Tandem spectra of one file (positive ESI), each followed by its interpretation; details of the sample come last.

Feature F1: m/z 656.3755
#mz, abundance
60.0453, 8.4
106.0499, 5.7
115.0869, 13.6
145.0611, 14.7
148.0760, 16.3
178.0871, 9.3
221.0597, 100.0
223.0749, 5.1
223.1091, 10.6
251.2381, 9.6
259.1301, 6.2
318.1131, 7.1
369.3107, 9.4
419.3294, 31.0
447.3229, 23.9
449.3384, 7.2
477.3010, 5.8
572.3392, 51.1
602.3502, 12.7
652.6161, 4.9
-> By mass alone: 145.0611 C5H9N2O3+, 115.0869 C5H11N2O+, 106.0499 C3H8NO3+, 60.0453 C2H6NO+. RT 12.5 min.

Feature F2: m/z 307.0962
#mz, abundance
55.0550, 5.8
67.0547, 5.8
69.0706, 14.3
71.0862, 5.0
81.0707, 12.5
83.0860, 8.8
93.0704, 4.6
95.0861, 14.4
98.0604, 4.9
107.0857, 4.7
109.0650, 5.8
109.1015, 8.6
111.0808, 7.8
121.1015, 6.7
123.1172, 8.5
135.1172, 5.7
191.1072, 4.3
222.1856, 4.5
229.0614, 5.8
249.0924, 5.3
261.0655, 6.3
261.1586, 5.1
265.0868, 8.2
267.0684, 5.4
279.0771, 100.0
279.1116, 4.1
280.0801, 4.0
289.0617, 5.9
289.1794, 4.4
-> Formula candidates: C14H16ClN4O2+, score 0.09. By mass alone: 135.1172 C10H15+, 123.1172 C9H15+, 121.1015 C9H13+, 111.0808 C7H11O+, 109.1015 C8H13+, 109.0650 C7H9O+, 95.0861 C7H11+, 83.0860 C6H11+, 81.0707 C6H9+, 69.0706 C5H9+, 67.0547 C5H7+, 55.0550 C4H7+. RT 12.5 min.

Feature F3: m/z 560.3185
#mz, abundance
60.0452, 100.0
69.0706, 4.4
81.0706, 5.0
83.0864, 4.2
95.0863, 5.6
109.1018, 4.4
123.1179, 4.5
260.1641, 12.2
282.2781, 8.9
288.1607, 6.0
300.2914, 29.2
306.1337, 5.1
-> Formula candidates: C29H47NNaO8+, score 0.36. By mass alone: 95.0863 C7H11+, 81.0706 C6H9+, 60.0452 C2H6NO+. RT 12.5 min.

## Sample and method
Source given for the study: cereal vinegar sediment (food)
MS platform: Q Exactive HF-X
Study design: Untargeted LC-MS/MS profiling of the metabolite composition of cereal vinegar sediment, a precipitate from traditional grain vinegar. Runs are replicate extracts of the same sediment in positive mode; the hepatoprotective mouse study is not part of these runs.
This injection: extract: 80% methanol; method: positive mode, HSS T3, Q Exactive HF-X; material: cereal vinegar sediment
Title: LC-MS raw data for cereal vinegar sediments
Keywords: cereal vinegar sediment, LC-MS
MassIVE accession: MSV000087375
